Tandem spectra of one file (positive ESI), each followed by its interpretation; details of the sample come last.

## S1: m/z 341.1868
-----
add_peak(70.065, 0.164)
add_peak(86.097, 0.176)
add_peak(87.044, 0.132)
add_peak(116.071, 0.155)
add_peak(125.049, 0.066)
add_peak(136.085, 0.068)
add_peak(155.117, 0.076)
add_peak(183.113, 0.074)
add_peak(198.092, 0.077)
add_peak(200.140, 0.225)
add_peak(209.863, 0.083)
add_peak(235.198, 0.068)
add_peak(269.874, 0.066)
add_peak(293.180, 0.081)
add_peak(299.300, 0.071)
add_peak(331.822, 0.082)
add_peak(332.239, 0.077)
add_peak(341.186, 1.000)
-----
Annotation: Low-mass fragments fit 116.071 C5H10NO2+, 87.044 C4H7O2+, 86.097 C5H12N+, 70.065 C4H8N+. Often a marker: 86.097 (leucine or isoleucine immonium), 70.065 (proline immonium); isomers are possible. It comes off at 1.6 min.

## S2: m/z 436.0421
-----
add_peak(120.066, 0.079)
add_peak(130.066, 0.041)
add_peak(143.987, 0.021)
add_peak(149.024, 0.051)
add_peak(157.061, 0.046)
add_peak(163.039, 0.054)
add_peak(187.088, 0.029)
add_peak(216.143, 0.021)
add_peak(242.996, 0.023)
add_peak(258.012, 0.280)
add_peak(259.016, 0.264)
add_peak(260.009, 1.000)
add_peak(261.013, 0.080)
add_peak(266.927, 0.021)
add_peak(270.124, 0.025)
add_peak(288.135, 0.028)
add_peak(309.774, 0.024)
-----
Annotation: Precursor loses C6H8O6 to 260.009. Low-mass fragments fit 120.066 C4H10NO3+. It comes off at 1.8 min.

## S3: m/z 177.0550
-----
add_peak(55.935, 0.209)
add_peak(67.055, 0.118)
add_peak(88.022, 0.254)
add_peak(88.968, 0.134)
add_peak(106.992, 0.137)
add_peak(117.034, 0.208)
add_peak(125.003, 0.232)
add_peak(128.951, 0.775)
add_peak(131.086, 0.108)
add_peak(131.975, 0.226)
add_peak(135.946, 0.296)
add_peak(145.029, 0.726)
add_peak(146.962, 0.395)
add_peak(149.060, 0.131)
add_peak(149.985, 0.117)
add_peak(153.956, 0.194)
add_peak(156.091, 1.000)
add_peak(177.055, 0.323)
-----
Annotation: Peaks explained: 149.060 C9H9O2+, 145.029 C9H5O2+, 117.034 C8H5O+. Ion formula probably C10H9O3+. Much of the strong signal is not assigned to this ion. It comes off at 1.9 min.

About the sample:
Organism or sample type: Homo sapiens
MS platform: Q Exactive
Preparation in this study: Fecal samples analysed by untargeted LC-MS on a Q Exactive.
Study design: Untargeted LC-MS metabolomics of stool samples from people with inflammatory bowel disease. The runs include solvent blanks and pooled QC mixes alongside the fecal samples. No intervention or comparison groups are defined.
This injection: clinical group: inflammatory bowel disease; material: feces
Project: IBD Stool Samples Metabolomics
Tags: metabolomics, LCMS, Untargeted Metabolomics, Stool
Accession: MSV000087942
